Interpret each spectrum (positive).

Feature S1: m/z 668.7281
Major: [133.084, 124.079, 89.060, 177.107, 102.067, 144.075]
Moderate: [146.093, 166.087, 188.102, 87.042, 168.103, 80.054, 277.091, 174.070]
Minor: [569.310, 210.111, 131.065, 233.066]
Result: By mass alone: 144.075 C5H10N3O2+, 89.060 C4H9O2+. Often a marker: 89.060 (polyethylene glycol unit); isomers are possible. RT = 4.9 min

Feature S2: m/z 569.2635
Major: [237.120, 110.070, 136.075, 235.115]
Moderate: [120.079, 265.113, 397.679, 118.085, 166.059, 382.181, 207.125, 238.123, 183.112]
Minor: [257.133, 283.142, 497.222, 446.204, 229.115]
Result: By mass alone: 118.085 C5H12NO2+. RT = 3.5 min

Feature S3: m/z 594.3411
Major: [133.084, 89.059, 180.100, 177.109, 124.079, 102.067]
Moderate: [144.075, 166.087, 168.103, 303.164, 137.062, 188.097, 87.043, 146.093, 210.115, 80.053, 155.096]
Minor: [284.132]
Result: By mass alone: 144.075 C5H10N3O2+, 89.059 C4H9O2+, 87.043 C4H7O2+. Often a marker: 89.059 (polyethylene glycol unit); isomers are possible. RT = 5.0 min

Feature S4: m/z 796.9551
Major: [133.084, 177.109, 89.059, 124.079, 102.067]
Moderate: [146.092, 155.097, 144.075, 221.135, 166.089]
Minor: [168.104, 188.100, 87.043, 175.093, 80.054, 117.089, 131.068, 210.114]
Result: By mass alone: 89.059 C4H9O2+, 87.043 C4H7O2+. Often a marker: 89.059 (polyethylene glycol unit); isomers are possible. RT = 4.7 min

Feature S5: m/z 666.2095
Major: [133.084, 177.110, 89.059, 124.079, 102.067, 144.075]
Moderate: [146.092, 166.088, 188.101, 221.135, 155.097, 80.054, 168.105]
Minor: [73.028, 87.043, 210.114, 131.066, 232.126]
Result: By mass alone: 144.075 C5H10N3O2+, 89.059 C4H9O2+, 87.043 C4H7O2+, 73.028 C3H5O2+. Often a marker: 89.059 (polyethylene glycol unit); isomers are possible. RT = 4.9 min

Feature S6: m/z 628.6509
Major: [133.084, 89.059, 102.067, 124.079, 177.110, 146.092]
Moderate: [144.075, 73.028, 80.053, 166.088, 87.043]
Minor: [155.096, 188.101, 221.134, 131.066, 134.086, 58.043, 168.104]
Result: By mass alone: 144.075 C5H10N3O2+, 89.059 C4H9O2+, 87.043 C4H7O2+, 73.028 C3H5O2+. Often a marker: 89.059 (polyethylene glycol unit); isomers are possible. RT = 5.0 min

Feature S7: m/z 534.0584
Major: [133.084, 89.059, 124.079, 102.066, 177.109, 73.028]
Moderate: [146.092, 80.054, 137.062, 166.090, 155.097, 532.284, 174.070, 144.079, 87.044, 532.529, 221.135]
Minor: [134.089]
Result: By mass alone: 89.059 C4H9O2+, 87.044 C4H7O2+, 73.028 C3H5O2+. Often a marker: 89.059 (polyethylene glycol unit); isomers are possible. RT = 4.5 min

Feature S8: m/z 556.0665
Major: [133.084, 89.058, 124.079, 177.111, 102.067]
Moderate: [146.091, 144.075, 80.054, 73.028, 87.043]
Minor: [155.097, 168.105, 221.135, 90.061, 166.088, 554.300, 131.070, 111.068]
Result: By mass alone: 144.075 C5H10N3O2+, 89.058 C4H9O2+, 87.043 C4H7O2+, 73.028 C3H5O2+. Often a marker: 89.058 (polyethylene glycol unit); isomers are possible. RT = 4.5 min

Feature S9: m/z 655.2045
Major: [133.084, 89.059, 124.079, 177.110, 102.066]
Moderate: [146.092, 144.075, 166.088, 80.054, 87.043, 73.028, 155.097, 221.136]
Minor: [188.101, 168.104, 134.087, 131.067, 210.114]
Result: By mass alone: 89.059 C4H9O2+, 87.043 C4H7O2+, 73.028 C3H5O2+. Often a marker: 89.059 (polyethylene glycol unit); isomers are possible. RT = 4.9 min

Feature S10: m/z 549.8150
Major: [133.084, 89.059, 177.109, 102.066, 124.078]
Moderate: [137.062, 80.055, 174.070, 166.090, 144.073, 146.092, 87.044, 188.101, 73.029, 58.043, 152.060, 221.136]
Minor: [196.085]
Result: By mass alone: 89.059 C4H9O2+, 87.044 C4H7O2+, 73.029 C3H5O2+. Often a marker: 89.059 (polyethylene glycol unit); isomers are possible. RT = 4.9 min

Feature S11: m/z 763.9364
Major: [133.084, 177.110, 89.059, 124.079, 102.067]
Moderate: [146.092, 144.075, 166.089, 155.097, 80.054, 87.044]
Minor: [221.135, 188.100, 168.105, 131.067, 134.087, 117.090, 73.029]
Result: By mass alone: 89.059 C4H9O2+, 87.044 C4H7O2+, 73.029 C3H5O2+. Often a marker: 89.059 (polyethylene glycol unit); isomers are possible. RT = 4.7 min

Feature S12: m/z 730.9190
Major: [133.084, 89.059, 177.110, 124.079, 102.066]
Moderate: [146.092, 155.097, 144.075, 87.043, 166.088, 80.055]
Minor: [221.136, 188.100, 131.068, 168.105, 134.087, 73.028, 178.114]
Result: By mass alone: 144.075 C5H10N3O2+, 89.059 C4H9O2+, 87.043 C4H7O2+, 73.028 C3H5O2+. Often a marker: 89.059 (polyethylene glycol unit); isomers are possible. RT = 4.7 min

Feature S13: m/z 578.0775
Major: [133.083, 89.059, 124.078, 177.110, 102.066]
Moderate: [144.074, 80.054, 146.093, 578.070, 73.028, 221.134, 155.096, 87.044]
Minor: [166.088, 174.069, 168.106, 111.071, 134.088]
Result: By mass alone: 89.059 C4H9O2+, 87.044 C4H7O2+, 73.028 C3H5O2+. Often a marker: 89.059 (polyethylene glycol unit); isomers are possible. RT = 4.5 min

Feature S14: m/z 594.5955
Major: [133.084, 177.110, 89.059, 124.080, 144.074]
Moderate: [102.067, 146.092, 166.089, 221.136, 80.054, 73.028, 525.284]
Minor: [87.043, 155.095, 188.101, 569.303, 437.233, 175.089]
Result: By mass alone: 89.059 C4H9O2+, 87.043 C4H7O2+, 73.028 C3H5O2+. Often a marker: 89.059 (polyethylene glycol unit); isomers are possible. RT = 4.5 min

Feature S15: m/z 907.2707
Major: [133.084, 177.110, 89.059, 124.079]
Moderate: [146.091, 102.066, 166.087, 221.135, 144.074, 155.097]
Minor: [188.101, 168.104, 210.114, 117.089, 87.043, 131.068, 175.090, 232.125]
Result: By mass alone: 89.059 C4H9O2+, 87.043 C4H7O2+. Often a marker: 89.059 (polyethylene glycol unit); isomers are possible. RT = 4.8 min

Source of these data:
Sample origin: Homo sapiens
MS platform: impact
Clinical group: inflammatory bowel disease
Material: intestinal biopsy
